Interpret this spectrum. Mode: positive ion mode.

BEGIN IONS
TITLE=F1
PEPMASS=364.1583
89.066 52
97.030 46
132.080 48
137.062 59
139.040 71
151.041 48
151.094 54
153.057 136 C11H7N+•
153.091 50 C9H13O2+
167.068 201
168.072 44
181.060 50
183.068 73
185.047 107 C11H7NO2+•
185.082 999 C9H13O4+ (C6H13NO5 lost)
186.086 61
203.128 79 C10H19O4+ (C5H7NO5 lost)
216.055 46
259.071 73
263.025 44
277.092 61 C11H17O8+ (C4H9NO lost)
292.081 46
321.120 54
327.076 48
335.090 52
345.142 69
347.170 54
361.139 54
END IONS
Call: Ion formula probably C15H26NO9+. A better scan would help confirm this. tR 104 s.
